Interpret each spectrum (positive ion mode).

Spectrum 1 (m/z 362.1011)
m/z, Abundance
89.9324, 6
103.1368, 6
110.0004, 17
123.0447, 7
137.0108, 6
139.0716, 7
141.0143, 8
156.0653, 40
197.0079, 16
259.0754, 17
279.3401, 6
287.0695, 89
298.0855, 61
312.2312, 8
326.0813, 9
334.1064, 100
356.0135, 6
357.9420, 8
Mass differences fit CO to 334.1064, CH2O2 + H2O to 298.0855, C2H5NO2 to 287.0695. Low-mass fragments fit 156.0653 C7H10NO3+, 123.0447 C7H7O2+. Candidate ion formulas, none certain: C13H20N3O7S+ 0.09. Elutes at 9.6 min.

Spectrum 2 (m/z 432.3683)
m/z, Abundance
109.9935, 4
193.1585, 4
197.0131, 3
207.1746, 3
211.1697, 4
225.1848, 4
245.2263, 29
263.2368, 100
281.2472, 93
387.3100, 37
Mass differences fit C2H7N to 387.3100. Candidate ion formulas, none certain: C24H50NO5+ 0.14. Elutes at 3.0 min.

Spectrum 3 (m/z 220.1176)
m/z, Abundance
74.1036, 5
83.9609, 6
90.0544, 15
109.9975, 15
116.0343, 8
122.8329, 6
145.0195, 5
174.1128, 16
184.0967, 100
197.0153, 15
Mass differences fit 2 H2O to 184.0967, CH2O2 to 174.1128. Tentatively pantothenic acid, CC(C)(CO)C(O)C(=O)NCCC(=O)O (C9H17NO5, [M+H]+). Elutes at 6.2 min.
Structure candidates for C9H17NO5 [M+H]+, most likely first: pantothenic acid, CC(C)(CO)C(O)C(=O)NCCC(=O)O, p=0.61 | 2-[(2,4-dihydroxy-3,3-dimethylbutanoyl)amino]propanoic acid, CC(NC(=O)C(O)C(C)(C)CO)C(=O)O, p=0.04 | something else, p=0.35

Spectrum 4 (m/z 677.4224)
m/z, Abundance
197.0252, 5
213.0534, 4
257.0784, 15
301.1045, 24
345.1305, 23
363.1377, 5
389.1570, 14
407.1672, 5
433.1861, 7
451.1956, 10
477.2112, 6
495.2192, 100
Candidate ion formulas, none certain: C38H61O10+ 0.18. Elutes at 3.6 min.

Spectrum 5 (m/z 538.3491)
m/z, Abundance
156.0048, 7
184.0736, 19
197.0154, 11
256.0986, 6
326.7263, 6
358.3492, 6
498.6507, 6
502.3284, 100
Mass differences fit 2 H2O to 502.3284. Tentatively the lipid LPC 18:1;O (C26H52NO8P, [M+H]+). Elutes at 4.3 min.

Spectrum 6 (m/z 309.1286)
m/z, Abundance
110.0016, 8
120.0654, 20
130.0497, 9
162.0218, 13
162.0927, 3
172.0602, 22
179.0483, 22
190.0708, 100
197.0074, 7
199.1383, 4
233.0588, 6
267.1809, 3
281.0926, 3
Low-mass fragments fit 130.0497 C5H8NO3+, 120.0654 C4H10NO3+. Elutes at 11.8 min.

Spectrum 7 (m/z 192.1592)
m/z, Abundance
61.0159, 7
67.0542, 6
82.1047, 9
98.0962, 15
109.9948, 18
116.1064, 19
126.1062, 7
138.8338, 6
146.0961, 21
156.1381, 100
Mass differences fit 2 H2O to 156.1381. Tentatively Triisopropanolamine, CC(O)CN(CC(C)O)CC(C)O (C9H21NO3, [M+H]+). Elutes at 4.3 min.
Structure candidates for C9H21NO3 [M+H]+, most likely first: Triisopropanolamine, CC(O)CN(CC(C)O)CC(C)O, p=0.62 | something else, p=0.38

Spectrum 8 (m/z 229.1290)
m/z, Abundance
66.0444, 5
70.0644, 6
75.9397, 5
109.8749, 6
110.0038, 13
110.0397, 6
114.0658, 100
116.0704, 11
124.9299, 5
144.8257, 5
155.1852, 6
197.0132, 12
Ion C9H17N4O3+, likely [M+H]+ of C9H16N4O3; structure open. A better scan would help confirm this. Elutes at 13.0 min.
Structure candidates for C9H16N4O3 [M+H]+, most likely first: CC1NC(=NCCCC(N)C(=O)O)N=C1O, p=0.42 | something else, p=0.58

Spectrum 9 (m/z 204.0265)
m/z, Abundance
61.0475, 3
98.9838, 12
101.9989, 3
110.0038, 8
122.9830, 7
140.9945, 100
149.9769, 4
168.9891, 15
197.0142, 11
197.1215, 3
Mass differences fit H2O + NH3 to 168.9891. Tentatively 3-phosphoglyceric acid, O=C(O)C(O)COP(=O)(O)O (C3H7O7P, [M+NH4]+). Elutes at 14.4 min.
Structure candidates for C3H7O7P [M+NH4]+, most likely first: 3-phosphoglyceric acid, O=C(O)C(O)COP(=O)(O)O, p=0.67 | 2-phosphoglyceric acid, O=C(O)C(CO)OP(=O)(O)O, p=0.11 | 2-hydroxy-2-phosphonooxypropanoic acid, CC(O)(OP(=O)(O)O)C(=O)O, p=0.04 | something else, p=0.18

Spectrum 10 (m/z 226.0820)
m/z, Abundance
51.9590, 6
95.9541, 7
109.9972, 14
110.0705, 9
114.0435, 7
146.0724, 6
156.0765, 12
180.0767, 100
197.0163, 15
Mass differences fit CH2O2 to 180.0767. Fragments: 180.0767 C8H10N3O2+, 156.0765 C6H10N3O2+, 110.0705 C5H8N3+, 109.9972 C3N3O2+. Ion C9H12N3O4+, likely [M+H]+ of C9H11N3O4; structure open. Likely class: Carboxylic acids and derivatives. Elutes at 5.9 min.

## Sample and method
Sample origin: Schizosaccharomyces pombe
Acquired on: LTQ Orbitrap Classic (Thermo Scientific)
Sample: material: cell extract
Project: MetaboLights MTBLS316 - GNPS Specific biomarkers for stochastic division patterns and starvation-induced quiescence under limited glucose levels in fission yeast
Accession: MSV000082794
